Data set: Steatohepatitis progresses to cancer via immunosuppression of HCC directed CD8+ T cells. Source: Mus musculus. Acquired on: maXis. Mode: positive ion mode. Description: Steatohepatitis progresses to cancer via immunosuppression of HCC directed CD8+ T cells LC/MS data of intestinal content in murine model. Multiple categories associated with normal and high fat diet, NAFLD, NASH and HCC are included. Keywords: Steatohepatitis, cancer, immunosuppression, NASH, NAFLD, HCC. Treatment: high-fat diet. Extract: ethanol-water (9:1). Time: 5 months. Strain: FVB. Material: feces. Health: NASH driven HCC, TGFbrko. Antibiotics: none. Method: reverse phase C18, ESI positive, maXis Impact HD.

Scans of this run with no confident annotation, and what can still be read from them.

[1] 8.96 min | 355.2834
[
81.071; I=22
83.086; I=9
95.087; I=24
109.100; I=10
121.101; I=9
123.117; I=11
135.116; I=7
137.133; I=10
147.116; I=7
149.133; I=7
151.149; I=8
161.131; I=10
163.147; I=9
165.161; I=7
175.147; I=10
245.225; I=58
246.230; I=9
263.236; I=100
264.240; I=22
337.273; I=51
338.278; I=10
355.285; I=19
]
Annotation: The ion is C21H39O4+. A better scan would help confirm this.

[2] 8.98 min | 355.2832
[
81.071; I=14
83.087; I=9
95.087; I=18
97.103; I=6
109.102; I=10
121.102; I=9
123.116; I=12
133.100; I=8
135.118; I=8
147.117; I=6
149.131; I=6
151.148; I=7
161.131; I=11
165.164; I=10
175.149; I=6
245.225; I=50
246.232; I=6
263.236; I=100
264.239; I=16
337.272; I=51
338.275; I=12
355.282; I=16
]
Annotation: The ion is C21H39O4+. A better scan would help confirm this.

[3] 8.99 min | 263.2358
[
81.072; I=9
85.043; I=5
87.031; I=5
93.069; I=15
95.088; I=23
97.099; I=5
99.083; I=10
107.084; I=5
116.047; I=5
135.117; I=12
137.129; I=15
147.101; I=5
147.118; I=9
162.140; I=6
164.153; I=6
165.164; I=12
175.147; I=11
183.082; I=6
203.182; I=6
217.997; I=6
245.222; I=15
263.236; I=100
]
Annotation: The ion is C18H31O+. Possibly formed in the source.

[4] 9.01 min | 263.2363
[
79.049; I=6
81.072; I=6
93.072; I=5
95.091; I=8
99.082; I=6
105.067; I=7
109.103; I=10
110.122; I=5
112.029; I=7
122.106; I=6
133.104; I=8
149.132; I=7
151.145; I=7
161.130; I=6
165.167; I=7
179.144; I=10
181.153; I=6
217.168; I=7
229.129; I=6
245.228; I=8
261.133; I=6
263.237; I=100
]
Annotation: Best ion formula, uncertain: C18H31O+. Possibly formed in the source.

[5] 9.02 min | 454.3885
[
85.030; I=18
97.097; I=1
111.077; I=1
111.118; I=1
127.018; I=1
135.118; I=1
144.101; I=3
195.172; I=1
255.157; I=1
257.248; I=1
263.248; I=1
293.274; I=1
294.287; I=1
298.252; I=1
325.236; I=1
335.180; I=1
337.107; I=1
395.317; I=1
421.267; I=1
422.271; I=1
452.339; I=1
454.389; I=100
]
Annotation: The ion is C27H52NO4+.

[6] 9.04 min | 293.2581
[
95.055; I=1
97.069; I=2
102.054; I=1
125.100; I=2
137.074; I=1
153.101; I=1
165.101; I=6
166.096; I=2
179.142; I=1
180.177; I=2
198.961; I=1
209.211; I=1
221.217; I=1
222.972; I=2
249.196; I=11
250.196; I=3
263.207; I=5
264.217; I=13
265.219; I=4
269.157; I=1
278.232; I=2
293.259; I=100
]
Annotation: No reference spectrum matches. No confident formula.

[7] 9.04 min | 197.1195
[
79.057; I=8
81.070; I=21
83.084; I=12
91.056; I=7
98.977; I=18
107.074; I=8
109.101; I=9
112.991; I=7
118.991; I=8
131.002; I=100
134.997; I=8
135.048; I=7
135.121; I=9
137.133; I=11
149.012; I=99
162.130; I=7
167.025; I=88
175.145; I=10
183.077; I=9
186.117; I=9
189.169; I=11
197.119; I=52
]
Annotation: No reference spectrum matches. No confident formula. Fragments with one fitting formula: 137.133 C10H17+, 81.070 C6H9+.

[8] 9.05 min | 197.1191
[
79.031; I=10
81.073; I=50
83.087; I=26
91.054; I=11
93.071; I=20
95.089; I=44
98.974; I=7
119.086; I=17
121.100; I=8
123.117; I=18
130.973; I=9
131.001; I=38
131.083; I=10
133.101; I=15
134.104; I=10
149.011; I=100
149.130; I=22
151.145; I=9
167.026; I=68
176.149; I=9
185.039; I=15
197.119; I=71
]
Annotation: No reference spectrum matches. No confident formula. Fragments with one fitting formula: 123.117 C9H15+, 119.086 C9H11+.
